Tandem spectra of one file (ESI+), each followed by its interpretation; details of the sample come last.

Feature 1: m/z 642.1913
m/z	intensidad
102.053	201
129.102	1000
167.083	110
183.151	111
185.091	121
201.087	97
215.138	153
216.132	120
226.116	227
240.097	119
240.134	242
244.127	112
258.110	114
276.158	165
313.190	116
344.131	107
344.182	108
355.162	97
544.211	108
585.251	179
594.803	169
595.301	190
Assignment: Losses from the precursor: H3PO4 to 544.211. Low-mass fragments fit 102.053 C4H8NO2+. Elutes at 3.8 min.

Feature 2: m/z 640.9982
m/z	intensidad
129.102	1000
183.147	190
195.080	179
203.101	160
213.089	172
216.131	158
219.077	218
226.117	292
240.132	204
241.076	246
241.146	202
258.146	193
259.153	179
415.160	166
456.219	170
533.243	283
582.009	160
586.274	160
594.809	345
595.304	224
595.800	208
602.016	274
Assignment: Not annotated. Elutes at 3.9 min.

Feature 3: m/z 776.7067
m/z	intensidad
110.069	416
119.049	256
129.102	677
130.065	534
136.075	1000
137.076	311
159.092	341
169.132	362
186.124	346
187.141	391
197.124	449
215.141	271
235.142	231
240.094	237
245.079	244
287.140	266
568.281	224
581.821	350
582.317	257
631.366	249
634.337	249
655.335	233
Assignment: Low-mass fragments fit 130.065 C9H8N+. Elutes at 5.6 min.

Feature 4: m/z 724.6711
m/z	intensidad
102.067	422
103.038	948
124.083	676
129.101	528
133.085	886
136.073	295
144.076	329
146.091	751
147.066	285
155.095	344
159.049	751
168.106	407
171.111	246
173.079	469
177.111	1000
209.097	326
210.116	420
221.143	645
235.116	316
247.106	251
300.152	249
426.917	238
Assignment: Low-mass fragments fit 146.091 C5H12N3O2+, 103.038 C4H7O3+. Elutes at 6.1 min.

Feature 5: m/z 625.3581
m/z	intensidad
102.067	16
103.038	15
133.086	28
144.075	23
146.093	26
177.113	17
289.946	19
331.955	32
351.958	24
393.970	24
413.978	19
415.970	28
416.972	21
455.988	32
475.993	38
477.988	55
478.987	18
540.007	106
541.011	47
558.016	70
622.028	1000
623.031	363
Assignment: Ion formula probably C28H58NaO11S+. This spectrum alone may not be enough to confirm it. Much of the strong signal is not assigned to this ion. Elutes at 6.4 min.

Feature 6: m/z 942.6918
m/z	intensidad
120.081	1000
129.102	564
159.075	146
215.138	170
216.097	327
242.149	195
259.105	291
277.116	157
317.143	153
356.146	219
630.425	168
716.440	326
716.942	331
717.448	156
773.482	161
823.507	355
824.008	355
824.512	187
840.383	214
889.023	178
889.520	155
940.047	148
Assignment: Low-mass fragments fit 120.081 C8H10N+. Elutes at 6.7 min.

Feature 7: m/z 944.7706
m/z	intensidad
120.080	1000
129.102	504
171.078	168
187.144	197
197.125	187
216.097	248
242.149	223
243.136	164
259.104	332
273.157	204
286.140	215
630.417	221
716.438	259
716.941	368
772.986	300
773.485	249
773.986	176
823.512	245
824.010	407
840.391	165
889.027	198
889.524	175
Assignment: Ion formula probably C61H102NO6+. Much of the strong signal is not assigned to this ion. Elutes at 6.8 min.

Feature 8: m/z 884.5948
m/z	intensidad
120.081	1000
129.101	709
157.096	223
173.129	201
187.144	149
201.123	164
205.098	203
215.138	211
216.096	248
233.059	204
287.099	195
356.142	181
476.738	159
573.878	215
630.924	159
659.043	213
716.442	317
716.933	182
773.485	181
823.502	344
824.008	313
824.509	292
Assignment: Low-mass fragments fit 120.081 C8H10N+. Elutes at 6.9 min.

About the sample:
Source: Homo sapiens
Mass spectrometer: maXis
Material: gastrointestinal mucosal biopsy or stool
Method: aqueous extract, maXis
Study: Human dataset
Tags: Human, Gastrointestinal tract
